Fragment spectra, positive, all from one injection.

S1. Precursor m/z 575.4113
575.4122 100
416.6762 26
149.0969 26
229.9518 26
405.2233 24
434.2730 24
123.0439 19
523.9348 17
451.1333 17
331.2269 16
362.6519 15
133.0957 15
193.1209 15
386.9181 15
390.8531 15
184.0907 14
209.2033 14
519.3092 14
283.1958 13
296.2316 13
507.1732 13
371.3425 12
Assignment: Best ion formula, uncertain: C29H60NaO9+. This ion alone may not settle the call. Some main peaks are unassigned, so the spectrum may be mixed. Retention 6.6 min.

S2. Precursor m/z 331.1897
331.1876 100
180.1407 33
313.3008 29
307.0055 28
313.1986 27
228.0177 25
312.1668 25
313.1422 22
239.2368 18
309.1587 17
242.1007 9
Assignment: Best ion formula, uncertain: C20H27O4+. A better scan would help confirm this. Some main peaks are unassigned, so the spectrum may be mixed. Retention 5.8 min.

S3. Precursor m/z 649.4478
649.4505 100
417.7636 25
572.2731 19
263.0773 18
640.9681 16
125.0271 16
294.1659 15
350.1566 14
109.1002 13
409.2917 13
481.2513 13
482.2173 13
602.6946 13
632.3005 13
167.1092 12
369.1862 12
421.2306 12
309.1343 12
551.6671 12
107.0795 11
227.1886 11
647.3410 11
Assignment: Best ion formula, uncertain: C32H66NaO11+. This ion alone may not settle the call. Some main peaks are unassigned, so the spectrum may be mixed. Retention 6.5 min.

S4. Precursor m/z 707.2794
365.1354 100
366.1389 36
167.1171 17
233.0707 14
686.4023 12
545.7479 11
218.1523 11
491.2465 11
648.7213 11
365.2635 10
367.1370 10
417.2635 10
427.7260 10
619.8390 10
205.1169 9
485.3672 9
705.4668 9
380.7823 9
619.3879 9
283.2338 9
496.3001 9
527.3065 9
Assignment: Best ion formula, uncertain: C40H44NaO10+. This ion alone may not settle the call. Retention 6.1 min.

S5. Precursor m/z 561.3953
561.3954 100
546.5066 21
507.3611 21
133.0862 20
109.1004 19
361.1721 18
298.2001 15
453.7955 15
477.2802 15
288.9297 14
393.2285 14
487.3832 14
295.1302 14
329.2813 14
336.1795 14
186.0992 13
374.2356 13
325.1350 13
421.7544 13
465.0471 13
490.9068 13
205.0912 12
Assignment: Best ion formula, uncertain: C28H58NaO9+. This ion alone may not settle the call. Some main peaks are unassigned, so the spectrum may be mixed. Retention 6.5 min.

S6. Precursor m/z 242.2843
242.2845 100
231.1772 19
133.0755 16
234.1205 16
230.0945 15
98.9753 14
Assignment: Best ion formula, uncertain: C16H36N+. Retention 5.9 min.

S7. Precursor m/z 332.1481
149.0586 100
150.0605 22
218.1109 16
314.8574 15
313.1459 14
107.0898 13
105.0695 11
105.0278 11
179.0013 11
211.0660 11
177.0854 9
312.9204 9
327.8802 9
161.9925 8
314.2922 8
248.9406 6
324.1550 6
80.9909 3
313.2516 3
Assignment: Ion C18H22NO5+, likely [M+NH4]+ of C18H18O5; structure open. A better scan would help confirm this. Retention 5.4 min.
Peak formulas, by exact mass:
- 105.0695 = C8H9+
- 149.0586 = C9H9O2+
Candidates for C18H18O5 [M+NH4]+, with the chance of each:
- Diethylene glycol dibenzoate, O=C(OCCOCCOC(=O)c1ccccc1)c1ccccc1, p=32%
- other, p=68%

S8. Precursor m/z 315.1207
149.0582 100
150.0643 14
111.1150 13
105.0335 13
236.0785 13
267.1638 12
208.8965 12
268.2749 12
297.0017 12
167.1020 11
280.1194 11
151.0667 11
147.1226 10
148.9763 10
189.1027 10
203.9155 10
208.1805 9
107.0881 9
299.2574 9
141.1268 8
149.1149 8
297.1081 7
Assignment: Best ion formula, uncertain: C18H19O5+. A better scan would help confirm this. Some main peaks are unassigned, so the spectrum may be mixed. Retention 5.4 min.

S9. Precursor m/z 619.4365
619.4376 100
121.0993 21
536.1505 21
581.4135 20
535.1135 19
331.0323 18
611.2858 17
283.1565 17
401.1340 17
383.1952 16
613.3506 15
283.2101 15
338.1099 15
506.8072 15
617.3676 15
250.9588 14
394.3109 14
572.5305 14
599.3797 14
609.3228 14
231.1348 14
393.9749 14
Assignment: Best ion formula, uncertain: C31H64NaO10+. This ion alone may not settle the call. Some main peaks are unassigned, so the spectrum may be mixed. Retention 6.6 min.

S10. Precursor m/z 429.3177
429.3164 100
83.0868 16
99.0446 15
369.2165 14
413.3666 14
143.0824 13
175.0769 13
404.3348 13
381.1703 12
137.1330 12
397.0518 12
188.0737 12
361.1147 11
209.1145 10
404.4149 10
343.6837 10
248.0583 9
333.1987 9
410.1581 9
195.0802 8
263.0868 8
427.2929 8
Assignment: Best ion formula, uncertain: C22H46NaO6+. This ion alone may not settle the call. Retention 6.6 min.

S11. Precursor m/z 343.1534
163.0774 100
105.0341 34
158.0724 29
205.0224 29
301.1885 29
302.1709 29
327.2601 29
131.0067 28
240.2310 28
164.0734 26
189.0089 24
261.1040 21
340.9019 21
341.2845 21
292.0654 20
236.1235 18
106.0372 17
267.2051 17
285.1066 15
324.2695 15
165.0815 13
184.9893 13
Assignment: Composition C20H23O5+; not identified further. A better scan would help confirm this. Some main peaks are unassigned, so the spectrum may be mixed. Retention 6.1 min.

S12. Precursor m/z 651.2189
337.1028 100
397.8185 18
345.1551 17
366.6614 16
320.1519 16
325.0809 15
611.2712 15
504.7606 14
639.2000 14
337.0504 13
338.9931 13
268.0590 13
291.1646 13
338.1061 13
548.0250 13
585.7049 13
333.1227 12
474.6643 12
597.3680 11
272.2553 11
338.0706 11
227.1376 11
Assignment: Best ion formula, uncertain: C36H36NaO10+. This ion alone may not settle the call. Retention 5.4 min.

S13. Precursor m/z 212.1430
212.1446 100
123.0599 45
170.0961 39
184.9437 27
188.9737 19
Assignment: Best ion formula, uncertain: C15H18N+. Possibly formed in the source. Retention 6.4 min.

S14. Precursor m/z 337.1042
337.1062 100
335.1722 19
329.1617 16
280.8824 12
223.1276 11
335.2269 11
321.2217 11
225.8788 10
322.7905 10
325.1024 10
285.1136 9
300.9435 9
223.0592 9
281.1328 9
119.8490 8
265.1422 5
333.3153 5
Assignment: Best ion formula, uncertain: C18H18NaO5+. This ion alone may not settle the call. Retention 5.5 min.

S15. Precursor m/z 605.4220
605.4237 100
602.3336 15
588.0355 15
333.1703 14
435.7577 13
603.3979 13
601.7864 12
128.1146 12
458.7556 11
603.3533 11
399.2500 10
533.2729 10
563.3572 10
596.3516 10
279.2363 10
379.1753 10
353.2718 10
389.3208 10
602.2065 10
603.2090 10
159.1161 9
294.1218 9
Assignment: Best ion formula, uncertain: C30H62NaO10+. This ion alone may not settle the call. Some main peaks are unassigned, so the spectrum may be mixed. Retention 6.5 min.

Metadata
Mass spectrometer: maXis
This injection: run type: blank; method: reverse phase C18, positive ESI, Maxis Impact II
Project: Lululemon clothes study
Keywords: clothes, beauty
